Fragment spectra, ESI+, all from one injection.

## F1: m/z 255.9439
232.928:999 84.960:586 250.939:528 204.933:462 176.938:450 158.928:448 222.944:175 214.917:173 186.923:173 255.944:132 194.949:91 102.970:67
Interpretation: Reads as inorganic or metal-containing ion. Estimated probability 0.80. RT 11.9 min.

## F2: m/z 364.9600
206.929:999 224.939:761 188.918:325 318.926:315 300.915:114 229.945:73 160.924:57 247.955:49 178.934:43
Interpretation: Reads as inorganic or metal-containing ion. Estimated probability 0.80. RT 12.0 min.

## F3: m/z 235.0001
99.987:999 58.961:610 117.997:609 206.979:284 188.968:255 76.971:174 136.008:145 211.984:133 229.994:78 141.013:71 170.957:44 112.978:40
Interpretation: Reads as inorganic or metal-containing ion. Estimated probability 0.80. RT 12.0 min.

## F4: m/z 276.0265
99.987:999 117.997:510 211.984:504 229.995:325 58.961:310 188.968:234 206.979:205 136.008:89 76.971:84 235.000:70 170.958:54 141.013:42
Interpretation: Reads as inorganic or metal-containing ion. Estimated probability 0.80. RT 12.0 min.

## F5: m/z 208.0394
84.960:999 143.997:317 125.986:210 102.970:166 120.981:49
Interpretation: Reads as calcium adduct ion (CaC7H10N3O2+). Estimated probability 0.80. RT 12.0 min.

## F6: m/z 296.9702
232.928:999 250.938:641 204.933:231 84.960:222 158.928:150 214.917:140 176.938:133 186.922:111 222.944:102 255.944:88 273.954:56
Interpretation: Reads as inorganic or metal-containing ion. Estimated probability 0.80. RT 12.0 min.

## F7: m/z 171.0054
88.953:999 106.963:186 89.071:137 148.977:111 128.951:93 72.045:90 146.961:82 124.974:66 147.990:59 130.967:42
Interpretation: Reads as inorganic or metal-containing ion. Estimated probability 0.80. RT 12.0 min.

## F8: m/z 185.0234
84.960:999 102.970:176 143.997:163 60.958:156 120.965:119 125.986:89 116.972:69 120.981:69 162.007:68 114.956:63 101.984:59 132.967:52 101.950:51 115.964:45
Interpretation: Reads as inorganic or metal-containing ion. Estimated probability 0.80. RT 12.0 min.

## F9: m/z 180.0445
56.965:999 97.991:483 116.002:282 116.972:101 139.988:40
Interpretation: Reads as calcium adduct ion (CaC6H10N3O+). Estimated probability 0.94. RT 12.0 min.

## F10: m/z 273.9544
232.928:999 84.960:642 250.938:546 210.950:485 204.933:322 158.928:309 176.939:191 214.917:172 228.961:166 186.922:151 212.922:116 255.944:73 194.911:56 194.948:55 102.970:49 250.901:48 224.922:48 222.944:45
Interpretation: Reads as inorganic or metal-containing ion. Estimated probability 0.80. RT 12.0 min.

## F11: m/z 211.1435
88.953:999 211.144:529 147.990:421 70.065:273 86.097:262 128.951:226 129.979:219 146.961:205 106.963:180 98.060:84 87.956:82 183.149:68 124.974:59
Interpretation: Ion formula C11H19N2O2+; adduct and structure open. Much of the strong signal is not assigned to this ion. RT 12.0 min.

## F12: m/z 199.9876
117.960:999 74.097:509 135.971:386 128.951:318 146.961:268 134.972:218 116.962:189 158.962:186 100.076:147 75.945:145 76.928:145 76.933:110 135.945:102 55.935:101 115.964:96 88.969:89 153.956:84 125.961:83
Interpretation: Reads as inorganic or metal-containing ion. Estimated probability 0.80. RT 12.1 min.

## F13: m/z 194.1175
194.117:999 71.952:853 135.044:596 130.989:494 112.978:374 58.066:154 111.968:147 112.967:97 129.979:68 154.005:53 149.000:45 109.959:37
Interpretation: C11H16NO2+; most likely C11H16NO2 as [M]+. No structure assigned. Much of the strong signal is not assigned to this ion. RT 12.1 min.

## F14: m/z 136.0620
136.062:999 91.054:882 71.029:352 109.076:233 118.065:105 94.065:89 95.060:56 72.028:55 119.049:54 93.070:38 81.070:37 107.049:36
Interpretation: Ion formula probably C5H6N5+. RT 12.1 min.

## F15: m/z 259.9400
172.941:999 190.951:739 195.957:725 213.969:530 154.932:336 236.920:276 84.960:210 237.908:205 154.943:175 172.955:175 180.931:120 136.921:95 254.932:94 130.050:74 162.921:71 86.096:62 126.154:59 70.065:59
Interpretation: Reads as inorganic or metal-containing ion. Estimated probability 0.80. RT 12.1 min.

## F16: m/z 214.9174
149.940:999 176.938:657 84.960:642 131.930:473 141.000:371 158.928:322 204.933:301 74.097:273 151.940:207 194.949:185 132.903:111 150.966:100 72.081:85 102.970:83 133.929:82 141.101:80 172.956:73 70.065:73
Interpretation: Reads as inorganic or metal-containing ion. Estimated probability 0.80. RT 12.1 min.

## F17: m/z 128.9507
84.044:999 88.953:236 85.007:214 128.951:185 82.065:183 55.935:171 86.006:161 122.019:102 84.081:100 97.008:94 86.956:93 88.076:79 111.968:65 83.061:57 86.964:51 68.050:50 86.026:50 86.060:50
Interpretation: Reads as inorganic or metal-containing ion. This scan alone may not settle the call. Estimated probability 0.78. RT 12.1 min.

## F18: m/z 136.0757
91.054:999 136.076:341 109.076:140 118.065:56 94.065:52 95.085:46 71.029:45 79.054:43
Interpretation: Ion formula C8H10NO+; adduct and structure open. This scan alone may not settle the call. Estimated probability 0.98. RT 12.2 min.
Annotated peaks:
  79.054 C6H7+ loss of C2H3NO
  91.054 C7H7+ loss of CH3NO
  94.065 C6H8N+ loss of C2H2O
  118.065 C8H8N+ loss of H2O
  136.076 C8H10NO+ precursor

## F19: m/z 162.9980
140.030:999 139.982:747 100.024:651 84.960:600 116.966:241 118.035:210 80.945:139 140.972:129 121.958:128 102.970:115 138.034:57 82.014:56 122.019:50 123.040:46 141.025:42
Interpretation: Reads as inorganic or metal-containing ion. Estimated probability 0.80. RT 12.3 min.

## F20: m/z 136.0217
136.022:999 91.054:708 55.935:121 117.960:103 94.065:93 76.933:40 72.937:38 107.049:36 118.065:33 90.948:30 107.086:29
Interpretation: Reads as inorganic or metal-containing ion. Estimated probability 0.80. RT 12.3 min.

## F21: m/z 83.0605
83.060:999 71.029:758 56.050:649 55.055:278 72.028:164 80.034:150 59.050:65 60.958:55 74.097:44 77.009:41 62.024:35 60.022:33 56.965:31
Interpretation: Ion formula C4H7N2+; adduct and structure open. This scan alone may not settle the call. RT 12.3 min.

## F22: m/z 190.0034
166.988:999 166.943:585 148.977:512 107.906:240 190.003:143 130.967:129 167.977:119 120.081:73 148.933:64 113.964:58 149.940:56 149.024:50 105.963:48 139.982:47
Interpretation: Reads as inorganic or metal-containing ion. Estimated probability 0.80. RT 12.4 min.

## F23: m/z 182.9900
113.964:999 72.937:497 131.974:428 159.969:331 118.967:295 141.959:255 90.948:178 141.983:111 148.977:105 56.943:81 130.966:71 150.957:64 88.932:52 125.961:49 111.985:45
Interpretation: Reads as inorganic or metal-containing ion. Estimated probability 0.80. RT 12.4 min.

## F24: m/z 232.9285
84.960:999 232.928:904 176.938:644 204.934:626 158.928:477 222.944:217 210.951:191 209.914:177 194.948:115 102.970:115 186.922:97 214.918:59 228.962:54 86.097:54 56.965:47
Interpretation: Reads as inorganic or metal-containing ion. Estimated probability 0.80. RT 12.4 min.

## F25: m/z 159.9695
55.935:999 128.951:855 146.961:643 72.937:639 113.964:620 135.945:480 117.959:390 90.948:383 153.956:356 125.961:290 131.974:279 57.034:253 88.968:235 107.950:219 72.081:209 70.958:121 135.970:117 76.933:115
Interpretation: Reads as inorganic or metal-containing ion. Estimated probability 0.80. RT 12.4 min.

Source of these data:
Species: Escherichia coli
Instrument: Q Exactive
Study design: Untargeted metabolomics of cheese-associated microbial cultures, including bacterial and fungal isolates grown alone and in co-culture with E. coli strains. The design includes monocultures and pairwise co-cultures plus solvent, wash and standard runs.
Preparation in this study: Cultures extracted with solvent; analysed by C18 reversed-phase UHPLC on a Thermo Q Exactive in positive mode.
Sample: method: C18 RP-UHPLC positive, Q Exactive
Dataset: cheese cultures - Jan 2018
